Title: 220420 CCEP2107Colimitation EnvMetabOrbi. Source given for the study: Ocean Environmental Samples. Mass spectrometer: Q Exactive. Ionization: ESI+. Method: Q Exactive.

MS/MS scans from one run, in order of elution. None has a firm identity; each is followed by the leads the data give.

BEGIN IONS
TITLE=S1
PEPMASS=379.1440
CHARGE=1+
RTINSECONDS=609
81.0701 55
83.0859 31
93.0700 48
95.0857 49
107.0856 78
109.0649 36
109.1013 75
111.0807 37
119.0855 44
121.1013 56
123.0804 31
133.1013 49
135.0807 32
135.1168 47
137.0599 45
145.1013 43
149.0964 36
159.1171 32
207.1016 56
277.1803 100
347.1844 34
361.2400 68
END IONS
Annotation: Best ion formula, uncertain: C18H29Cl2O4+. This ion alone may not settle the call. Estimated probability 0.78.
Peaks: 277.1803 C17H25O3+ | 207.1016 C12H15O3+ | 159.1171 C12H15+ | 149.0964 C10H13O+ | 145.1013 C11H13+ | 137.0599 C8H9O2+ | 135.1168 C10H15+ | 135.0807 C9H11O+ | 133.1013 C10H13+ | 123.0804 C8H11O+ | 121.1013 C9H13+ | 119.0855 C9H11+ | 111.0807 C7H11O+ | 109.1013 C8H13+ | 109.0649 C7H9O+ | 107.0856 C8H11+ | 95.0857 C7H11+ | 93.0700 C7H9+ | 83.0859 C6H11+ | 81.0701 C6H9+

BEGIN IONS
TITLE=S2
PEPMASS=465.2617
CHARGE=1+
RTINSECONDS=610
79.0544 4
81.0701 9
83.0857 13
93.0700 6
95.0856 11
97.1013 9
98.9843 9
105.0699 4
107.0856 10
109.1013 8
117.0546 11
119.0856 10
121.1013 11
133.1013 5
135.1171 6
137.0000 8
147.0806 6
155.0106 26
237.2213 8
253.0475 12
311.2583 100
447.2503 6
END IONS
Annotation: Best ion formula, uncertain: C22H42O8P+. Estimated probability 0.81.
Peaks: 447.2503 C22H40O7P+ (H2O lost) | 311.2583 C19H35O3+ | 253.0475 C8H14O7P+ | 237.2213 C16H29O+ | 155.0106 C3H8O5P+ | 147.0806 C10H11O+ | 137.0000 C3H6O4P+ | 135.1171 C10H15+ | 133.1013 C10H13+ | 121.1013 C9H13+ | 119.0856 C9H11+ | 117.0546 C5H9O3+ | 109.1013 C8H13+ | 107.0856 C8H11+ | 105.0699 C8H9+ | 98.9843 H4O4P+ | 97.1013 C7H13+ | 95.0856 C7H11+ | 93.0700 C7H9+ | 83.0857 C6H11+ | 81.0701 C6H9+ | 79.0544 C6H7+

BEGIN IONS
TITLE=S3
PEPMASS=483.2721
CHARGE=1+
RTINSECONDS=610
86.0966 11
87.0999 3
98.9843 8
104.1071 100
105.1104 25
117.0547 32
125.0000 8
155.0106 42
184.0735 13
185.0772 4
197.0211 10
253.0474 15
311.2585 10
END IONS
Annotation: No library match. Formula: undetermined. Fragments with one fitting formula: 117.0547 C5H9O3+, 104.1071 C5H14NO+, 86.0966 C5H12N+. Often a marker: 104.1071 (choline); isomers are possible.
